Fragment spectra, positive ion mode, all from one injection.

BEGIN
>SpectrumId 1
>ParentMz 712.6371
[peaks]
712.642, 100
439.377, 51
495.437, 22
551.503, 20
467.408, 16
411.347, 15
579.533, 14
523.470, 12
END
Tentative composition C43H86NO6+. RT = 9.5 min.
Peak assignments: 411.347 C25H47O4+ | 439.377 C27H51O4+ | 467.408 C29H55O4+ | 523.470 C33H63O4+ | 551.503 C35H67O4+ | 579.533 C37H71O4+ | 712.642 C43H86NO6+ precursor

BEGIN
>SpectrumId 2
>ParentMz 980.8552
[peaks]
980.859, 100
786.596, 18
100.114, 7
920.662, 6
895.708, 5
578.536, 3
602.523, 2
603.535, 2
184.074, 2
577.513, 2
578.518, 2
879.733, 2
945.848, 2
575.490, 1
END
Tentative composition C63H112NO6+. The selected precursor is its M+2 isotope peak. RT = 10.4 min

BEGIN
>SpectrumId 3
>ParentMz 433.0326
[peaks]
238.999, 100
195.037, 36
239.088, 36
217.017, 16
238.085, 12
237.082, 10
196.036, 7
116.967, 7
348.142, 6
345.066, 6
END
Tentative formulas, best first: C13H18N2NaO9S2+, score 0.17. RT = 13.1 min

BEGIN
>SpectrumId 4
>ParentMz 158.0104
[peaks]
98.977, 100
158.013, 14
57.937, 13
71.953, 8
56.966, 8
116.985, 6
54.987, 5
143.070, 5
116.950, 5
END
Reads as inorganic or metal-containing ion. RT = 14.7 min

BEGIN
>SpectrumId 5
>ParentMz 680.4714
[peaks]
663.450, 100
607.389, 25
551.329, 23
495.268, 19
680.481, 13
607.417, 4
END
Likely Tris(2,4-di-tert-butylphenyl)phosphate, CC(C)(C)c1ccc(OP(=O)(Oc2ccc(C(C)(C)C)cc2C(C)(C)C)Oc2ccc(C(C)(C)C)cc2C(C)(C)C)c(C(C)(C)C)c1 or a close isomer (C42H63O4P, [M+NH4]+). Class: Organic phosphoric acids and derivatives. RT = 15.4 min.
Possible structures for C42H63O4P [M+NH4]+ (probability): Tris(2,4-di-tert-butylphenyl)phosphate, CC(C)(C)c1ccc(OP(=O)(Oc2ccc(C(C)(C)C)cc2C(C)(C)C)Oc2ccc(C(C)(C)C)cc2C(C)(C)C)c(C(C)(C)C)c1, p=0.36 | tris(3,5-ditert-butylphenyl) phosphate, CC(C)(C)c1cc(OP(=O)(Oc2cc(C(C)(C)C)cc(C(C)(C)C)c2)Oc2cc(C(C)(C)C)cc(C(C)(C)C)c2)cc(C(C)(C)C)c1, p=0.04 | not listed, p=0.60
Peak assignments: 495.268 C30H40O4P+ | 551.329 C34H48O4P+ | 607.389 C38H56O4P+ (C4H11N lost) | 663.450 C42H64O4P+ (NH3 lost) | 680.481 C42H67NO4P+ precursor

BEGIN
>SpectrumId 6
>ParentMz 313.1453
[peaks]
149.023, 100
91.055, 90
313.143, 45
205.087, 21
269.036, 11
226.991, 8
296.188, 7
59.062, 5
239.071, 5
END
Likely Benzyl butyl phthalate, CCCCOC(=O)c1ccccc1C(=O)OCc1ccccc1 or a close isomer (C19H20O4, [M+H]+). Class: Benzene and substituted derivatives. RT = 16.8 min.
Possible structures for C19H20O4 [M+H]+ (probability): Benzyl butyl phthalate, CCCCOC(=O)c1ccccc1C(=O)OCc1ccccc1, p=0.44 | not listed, p=0.56
Peak assignments: 91.055 C7H7+ | 149.023 C8H5O3+ | 205.087 C12H13O3+ | 239.071 C15H11O3+ (C4H10O lost) | 313.143 C19H21O4+ precursor

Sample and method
Species: Homo sapiens
Sample metadata: material: serum; method: positive mode; clinical group: no significant arthralgia, stayed on therapy; treatment: aromatase inhibitor therapy; time: 3 months
Data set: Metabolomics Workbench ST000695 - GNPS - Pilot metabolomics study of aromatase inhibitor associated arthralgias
